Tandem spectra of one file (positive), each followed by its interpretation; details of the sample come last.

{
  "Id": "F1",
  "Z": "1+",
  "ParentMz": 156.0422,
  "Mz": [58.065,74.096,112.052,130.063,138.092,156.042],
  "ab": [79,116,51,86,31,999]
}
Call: Tentative composition C3H11NO4P+. Retention 9.6 min.

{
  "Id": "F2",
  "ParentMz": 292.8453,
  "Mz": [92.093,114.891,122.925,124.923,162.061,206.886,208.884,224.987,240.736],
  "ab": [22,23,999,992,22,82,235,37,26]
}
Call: Reads as inorganic or metal-containing ion. Confidence 0.80. Retention 9.5 min.

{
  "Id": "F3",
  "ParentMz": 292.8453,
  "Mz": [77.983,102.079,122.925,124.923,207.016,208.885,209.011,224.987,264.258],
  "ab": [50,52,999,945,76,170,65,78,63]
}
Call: Reads as inorganic or metal-containing ion. Confidence 0.80. Retention 9.6 min.

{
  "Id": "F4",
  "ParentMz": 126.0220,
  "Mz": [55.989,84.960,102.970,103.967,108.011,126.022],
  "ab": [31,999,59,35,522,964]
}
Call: Best structure, with high confidence: Taurine, NCCS(=O)(=O)O (C2H7NO3S, [M+H]+). Retention 9.4 min.

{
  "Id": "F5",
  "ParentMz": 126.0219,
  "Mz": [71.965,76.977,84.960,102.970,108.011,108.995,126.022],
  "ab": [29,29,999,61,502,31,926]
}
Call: Best structure, with high confidence: Taurine, NCCS(=O)(=O)O (C2H7NO3S, [M+H]+). Retention 9.5 min.

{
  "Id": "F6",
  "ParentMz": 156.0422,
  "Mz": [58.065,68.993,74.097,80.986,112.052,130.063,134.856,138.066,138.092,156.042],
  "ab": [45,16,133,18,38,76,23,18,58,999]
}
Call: Precursor loses CO2 to 112.052, H3PO4 to 58.065. Fragments with one fitting formula: 58.065 C3H8N+. Formula: undetermined. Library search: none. Retention 9.5 min.

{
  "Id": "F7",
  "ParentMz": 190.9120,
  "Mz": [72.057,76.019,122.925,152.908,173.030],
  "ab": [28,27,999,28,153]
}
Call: Reads as inorganic or metal-containing ion. Confidence 0.65. Retention 9.7 min.

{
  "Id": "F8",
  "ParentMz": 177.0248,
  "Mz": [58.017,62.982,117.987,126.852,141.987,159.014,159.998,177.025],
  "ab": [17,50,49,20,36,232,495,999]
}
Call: Precursor loses NH3 to 159.998, H2O to 159.014. Formula: undetermined. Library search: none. Retention 9.9 min.

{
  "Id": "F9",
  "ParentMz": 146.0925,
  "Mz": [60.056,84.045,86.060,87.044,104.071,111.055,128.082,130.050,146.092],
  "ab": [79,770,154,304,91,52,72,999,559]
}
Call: C5H12N3O2+; most likely C5H11N3O2 as [M+H]+. No structure assigned. Confidence 0.99. Retention 9.5 min.
Chance of each structure for C5H11N3O2 [M+H]+: 38% 4-guanidinobutanoic acid, NC(N)=NCCCC(=O)O | 62% other
Annotated peaks: 84.045: C4H6NO+ | 86.060: C4H8NO+ | 87.044: C4H7O2+ | 104.071: C4H10NO2+ | 111.055: C5H7N2O+ | 128.082: C5H10N3O+ | 146.092: C5H12N3O2+ (precursor)

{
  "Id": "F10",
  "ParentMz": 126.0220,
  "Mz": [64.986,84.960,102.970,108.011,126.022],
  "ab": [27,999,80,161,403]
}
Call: Best structure, with high confidence: Taurine, NCCS(=O)(=O)O (C2H7NO3S, [M+H]+). Some main peaks are unassigned, so the spectrum may be mixed. Retention 9.9 min.

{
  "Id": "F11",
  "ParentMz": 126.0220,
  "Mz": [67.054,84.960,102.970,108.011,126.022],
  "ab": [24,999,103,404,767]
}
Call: Best structure, with high confidence: Taurine, NCCS(=O)(=O)O (C2H7NO3S, [M+H]+). Retention 9.6 min.

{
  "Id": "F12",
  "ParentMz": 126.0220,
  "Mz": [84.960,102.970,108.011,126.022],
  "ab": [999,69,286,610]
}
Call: Best structure, with high confidence: Taurine, NCCS(=O)(=O)O (C2H7NO3S, [M+H]+). Some main peaks are unassigned, so the spectrum may be mixed. Retention 9.7 min.

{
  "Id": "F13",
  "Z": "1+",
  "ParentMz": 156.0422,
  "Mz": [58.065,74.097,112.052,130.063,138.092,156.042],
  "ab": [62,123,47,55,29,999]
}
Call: Tentative composition C3H11NO4P+. Retention 9.7 min.

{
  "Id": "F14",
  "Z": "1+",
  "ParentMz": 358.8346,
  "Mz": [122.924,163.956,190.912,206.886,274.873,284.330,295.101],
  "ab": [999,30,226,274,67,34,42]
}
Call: Reads as inorganic or metal-containing ion. Confidence 0.80. Retention 9.5 min.

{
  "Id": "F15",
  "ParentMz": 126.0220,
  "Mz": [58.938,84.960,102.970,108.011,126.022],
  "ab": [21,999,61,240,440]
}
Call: Best structure, with high confidence: Taurine, NCCS(=O)(=O)O (C2H7NO3S, [M+H]+). Some main peaks are unassigned, so the spectrum may be mixed. Retention 9.8 min.

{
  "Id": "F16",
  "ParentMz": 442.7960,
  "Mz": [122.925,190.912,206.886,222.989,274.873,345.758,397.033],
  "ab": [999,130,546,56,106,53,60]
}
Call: Reads as inorganic or metal-containing ion. Confidence 0.80. Retention 9.5 min.

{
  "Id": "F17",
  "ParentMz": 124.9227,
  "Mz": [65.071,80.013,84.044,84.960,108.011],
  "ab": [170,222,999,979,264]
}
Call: Formula: undetermined. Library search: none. Retention 9.7 min.

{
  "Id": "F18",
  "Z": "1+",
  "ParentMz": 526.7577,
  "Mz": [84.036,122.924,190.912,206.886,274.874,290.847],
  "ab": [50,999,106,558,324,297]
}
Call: Reads as inorganic or metal-containing ion. Confidence 0.80. Retention 9.4 min.

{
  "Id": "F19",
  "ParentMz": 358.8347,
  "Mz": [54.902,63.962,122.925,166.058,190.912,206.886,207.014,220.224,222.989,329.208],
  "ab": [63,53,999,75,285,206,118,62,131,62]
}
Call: Reads as inorganic or metal-containing ion. Confidence 0.80. Retention 9.5 min.

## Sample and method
Mass spectrometer: Q Exactive HF
Preparation in this study: Untargeted LC-MS on Q Exactive HF with data-dependent acquisition, reversed-phase and HILIC, positive mode.
Run details: method: HILIC, positive mode, DDA; run type: pooled QC
Data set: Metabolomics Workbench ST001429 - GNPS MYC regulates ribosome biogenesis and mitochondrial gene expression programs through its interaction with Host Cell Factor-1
